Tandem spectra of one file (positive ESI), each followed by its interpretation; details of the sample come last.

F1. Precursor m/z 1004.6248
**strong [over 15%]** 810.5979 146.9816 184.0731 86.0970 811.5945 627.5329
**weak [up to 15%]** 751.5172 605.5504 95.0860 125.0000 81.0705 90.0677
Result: Low-mass fragments fit 95.0860 C7H11+, 86.0970 C5H12N+, 81.0705 C6H9+. RT = 15.3 min

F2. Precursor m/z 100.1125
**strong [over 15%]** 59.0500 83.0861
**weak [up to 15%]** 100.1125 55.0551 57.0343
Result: Composition C6H14N+; not identified further. Some main peaks are unassigned, so the spectrum may be mixed. RT = 15.6 min

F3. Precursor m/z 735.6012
**strong [over 15%]** 184.0732 [C5H15NO4P+] 59.0611 [C2H7N2+] 86.0970 [C5H12N+] 436.3007
**weak [up to 15%]** 392.2549 125.0000 [C2H6O4P+] 378.2589 185.0764 60.0815 [C3H10N+] 92.0194 376.2594 81.0704 [C6H9+] 74.0607 [C3H8NO+] 69.0706 [C5H9+] 437.3025 162.0307
Result: A weak lead: PC O-32:1, C40H80NO7P, [M+NH4]+. Estimated probability 0.65. RT = 15.6 min

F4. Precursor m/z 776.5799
**strong [over 15%]** 184.0732 [C5H15NO4P+] 478.2928 [C23H45NO7P+] 86.0970 [C5H12N+] 185.0768
**weak [up to 15%]** 59.0500 [C3H7O+] 77.0240 [C2H5O3+] 124.9998 [C2H6O4P+] 186.0777 131.0339 [C5H7O4+] 446.2668 [C22H41NO6P+] 479.2960 60.0816
Result: C42H83NO9P+; most likely C42H82NO9P as [M+H]+. No structure assigned. Estimated probability 0.78. RT = 15.6 min

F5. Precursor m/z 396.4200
**strong [over 15%]** 396.4196 [C26H54NO+ (precursor)]
**weak [up to 15%]** 58.0659 [C3H8N+] 352.3938 [C24H50N+] 88.0762 [C4H10NO+] 57.0707 [C4H9+] 71.0862 [C5H11+] 85.1017 [C6H13+] 324.3617 92.0220 338.3781 [C23H48N+] 86.0607 [C4H8NO+] 69.0705 [C5H9+] 378.4113 [C26H52N+] 116.1069 [C6H14NO+] 60.0815 [C3H10N+]
Result: C26H54NO+; most likely C26H53NO as [M+H]+. No structure assigned. Estimated probability 0.71. RT = 15.7 min

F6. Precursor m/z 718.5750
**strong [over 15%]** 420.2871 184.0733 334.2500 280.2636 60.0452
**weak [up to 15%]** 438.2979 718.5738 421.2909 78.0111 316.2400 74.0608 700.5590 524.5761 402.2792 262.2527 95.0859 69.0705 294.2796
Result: Low-mass fragments fit 95.0859 C7H11+, 74.0608 C3H8NO+, 69.0705 C5H9+. RT = 15.7 min

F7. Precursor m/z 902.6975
**strong [over 15%]** 184.0732 [C5H15NO4P+] 86.0970 [C5H12N+]
**weak [up to 15%]** 902.6979 [C54H97NO7P+ (precursor)] 124.9999 [C2H6O4P+] 185.0771
Result: C54H97NO7P+; most likely C54H96NO7P as [M+H]+. No structure assigned. Estimated probability 0.85. RT = 15.7 min

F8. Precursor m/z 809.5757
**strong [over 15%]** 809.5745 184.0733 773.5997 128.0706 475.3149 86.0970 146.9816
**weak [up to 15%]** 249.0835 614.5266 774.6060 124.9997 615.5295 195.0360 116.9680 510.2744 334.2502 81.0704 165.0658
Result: Low-mass fragments fit 128.0706 C6H10NO2+, 86.0970 C5H12N+, 81.0704 C6H9+. RT = 15.7 min

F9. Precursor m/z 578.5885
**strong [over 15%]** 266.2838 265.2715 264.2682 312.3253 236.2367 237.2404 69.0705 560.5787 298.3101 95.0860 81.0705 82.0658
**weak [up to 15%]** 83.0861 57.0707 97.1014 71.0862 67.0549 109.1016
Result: C38H76NO2+; most likely C38H75NO2 as [M+H]+. No structure assigned. RT = 16.1 min

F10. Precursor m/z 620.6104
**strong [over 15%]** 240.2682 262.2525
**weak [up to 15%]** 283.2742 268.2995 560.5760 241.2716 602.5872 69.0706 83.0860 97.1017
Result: Low-mass fragments fit 83.0860 C6H11+, 69.0706 C5H9+. RT = 16.2 min

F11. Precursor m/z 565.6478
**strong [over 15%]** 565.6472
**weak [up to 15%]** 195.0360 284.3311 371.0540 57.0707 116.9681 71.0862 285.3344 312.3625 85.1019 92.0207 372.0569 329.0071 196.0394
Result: Low-mass fragments fit 85.1019 C6H13+, 71.0862 C5H11+. RT = 16.2 min

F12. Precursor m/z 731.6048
**strong [over 15%]** 60.0815 [C3H10N+] 59.0612 [C2H7N2+] 374.2452
**weak [up to 15%]** 184.0730 [C5H15NO4P+] 195.0357 92.0204 432.2859 116.9681
Result: Ion formula probably C41H84N2O6P+. Estimated probability 0.75. RT = 16.4 min

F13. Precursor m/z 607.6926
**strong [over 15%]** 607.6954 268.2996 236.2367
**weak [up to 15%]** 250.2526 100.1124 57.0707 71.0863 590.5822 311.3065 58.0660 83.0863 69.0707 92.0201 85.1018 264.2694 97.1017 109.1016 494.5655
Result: Low-mass fragments fit 100.1124 C6H14N+, 85.1018 C6H13+, 83.0863 C6H11+. RT = 16.4 min

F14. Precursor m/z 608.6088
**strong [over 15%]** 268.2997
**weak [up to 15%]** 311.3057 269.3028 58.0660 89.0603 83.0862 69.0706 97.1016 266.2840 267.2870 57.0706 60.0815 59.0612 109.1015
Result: Low-mass fragments fit 89.0603 C4H9O2+, 83.0862 C6H11+, 69.0706 C5H9+. RT = 16.5 min

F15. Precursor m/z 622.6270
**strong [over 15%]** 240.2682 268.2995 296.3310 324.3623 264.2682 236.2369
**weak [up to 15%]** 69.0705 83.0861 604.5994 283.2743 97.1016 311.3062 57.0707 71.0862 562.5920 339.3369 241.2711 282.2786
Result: Low-mass fragments fit 97.1016 C7H13+, 83.0861 C6H11+, 71.0862 C5H11+, 69.0705 C5H9+. RT = 16.8 min

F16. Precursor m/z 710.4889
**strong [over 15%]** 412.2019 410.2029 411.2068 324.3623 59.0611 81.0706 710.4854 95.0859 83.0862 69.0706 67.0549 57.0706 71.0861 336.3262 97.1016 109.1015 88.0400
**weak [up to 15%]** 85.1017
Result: Low-mass fragments fit 109.1015 C8H13+, 97.1016 C7H13+, 95.0859 C7H11+, 88.0400 C3H6NO2+, 85.1017 C6H13+, 83.0862 C6H11+, 81.0706 C6H9+, 71.0861 C5H11+, 69.0706 C5H9+, 67.0549 C5H7+. Ranked ion formulas (unconfirmed): C45H64N3O4+ (score 0.10, explains 66%). RT = 16.8 min

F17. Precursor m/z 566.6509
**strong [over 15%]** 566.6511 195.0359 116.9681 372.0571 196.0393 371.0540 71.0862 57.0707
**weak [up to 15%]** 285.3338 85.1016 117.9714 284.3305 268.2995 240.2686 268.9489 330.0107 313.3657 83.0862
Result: Low-mass fragments fit 85.1016 C6H13+, 83.0862 C6H11+, 71.0862 C5H11+. RT = 16.9 min

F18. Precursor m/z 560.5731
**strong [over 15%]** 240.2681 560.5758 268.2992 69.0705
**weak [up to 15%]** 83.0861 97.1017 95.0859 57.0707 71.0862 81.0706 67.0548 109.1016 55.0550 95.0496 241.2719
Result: Low-mass fragments fit 109.1016 C8H13+, 97.1017 C7H13+, 95.0859 C7H11+, 83.0861 C6H11+, 81.0706 C6H9+, 71.0862 C5H11+, 69.0705 C5H9+, 67.0548 C5H7+. RT = 16.9 min

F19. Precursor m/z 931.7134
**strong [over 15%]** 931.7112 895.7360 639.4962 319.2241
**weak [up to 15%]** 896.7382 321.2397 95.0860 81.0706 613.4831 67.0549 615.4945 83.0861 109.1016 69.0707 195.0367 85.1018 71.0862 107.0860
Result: Low-mass fragments fit 109.1016 C8H13+, 107.0860 C8H11+, 95.0860 C7H11+, 85.1018 C6H13+, 83.0861 C6H11+, 81.0706 C6H9+, 71.0862 C5H11+, 67.0549 C5H7+. RT = 17.2 min

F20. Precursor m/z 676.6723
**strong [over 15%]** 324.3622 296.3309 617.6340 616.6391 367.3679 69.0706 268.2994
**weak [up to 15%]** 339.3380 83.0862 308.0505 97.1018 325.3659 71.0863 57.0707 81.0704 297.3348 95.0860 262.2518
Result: Low-mass fragments fit 97.1018 C7H13+, 95.0860 C7H11+, 83.0862 C6H11+, 81.0704 C6H9+, 71.0863 C5H11+, 69.0706 C5H9+. RT = 17.3 min

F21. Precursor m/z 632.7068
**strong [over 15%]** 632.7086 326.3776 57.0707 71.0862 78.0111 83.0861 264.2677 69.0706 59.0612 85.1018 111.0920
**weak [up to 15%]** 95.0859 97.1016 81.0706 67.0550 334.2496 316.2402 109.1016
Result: Low-mass fragments fit 111.0920 C6H11N2+, 109.1016 C8H13+, 97.1016 C7H13+, 95.0859 C7H11+, 85.1018 C6H13+, 83.0861 C6H11+, 81.0706 C6H9+, 71.0862 C5H11+, 69.0706 C5H9+. RT = 17.3 min

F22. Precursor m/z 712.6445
**strong [over 15%]** 95.0860 [C7H11+] 467.4099 [C29H55O4+] 495.4400 439.3787 [C27H51O4+] 71.0862 [C5H11+] 57.0707 [C4H9+] 81.0704 [C6H9+] 85.1017 [C6H13+] 109.1016 [C8H13+] 83.0861 [C6H11+] 67.0549 [C5H7+] 60.0452 69.0705 [C5H9+] 523.4701 551.5029
**weak [up to 15%]** 453.3927 481.4237 123.1168 [C9H15+]
Result: Composition C43H86NO6+; not identified further. Likely class: Glycerolipids. This scan alone may not settle the call. Estimated probability 0.97. RT = 17.5 min

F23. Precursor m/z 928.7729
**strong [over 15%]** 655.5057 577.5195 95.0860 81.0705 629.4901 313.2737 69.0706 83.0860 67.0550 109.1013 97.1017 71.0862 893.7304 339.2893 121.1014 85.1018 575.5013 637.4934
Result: Low-mass fragments fit 121.1014 C9H13+, 109.1013 C8H13+, 97.1017 C7H13+, 95.0860 C7H11+, 85.1018 C6H13+, 83.0860 C6H11+, 81.0705 C6H9+, 71.0862 C5H11+, 69.0706 C5H9+, 67.0550 C5H7+. RT = 17.5 min

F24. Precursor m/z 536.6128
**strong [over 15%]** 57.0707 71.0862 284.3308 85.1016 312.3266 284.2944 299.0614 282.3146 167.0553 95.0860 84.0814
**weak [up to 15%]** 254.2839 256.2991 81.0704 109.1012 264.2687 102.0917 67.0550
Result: Ion formula probably C37H78N+. RT = 17.5 min

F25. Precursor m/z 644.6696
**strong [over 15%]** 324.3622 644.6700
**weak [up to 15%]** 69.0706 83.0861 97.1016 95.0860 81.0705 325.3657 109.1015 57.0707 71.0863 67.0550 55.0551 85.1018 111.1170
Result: Ion formula probably C44H86NO+. RT = 17.6 min

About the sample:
Species: Homo sapiens
MS platform: Q-Exactive MS
Study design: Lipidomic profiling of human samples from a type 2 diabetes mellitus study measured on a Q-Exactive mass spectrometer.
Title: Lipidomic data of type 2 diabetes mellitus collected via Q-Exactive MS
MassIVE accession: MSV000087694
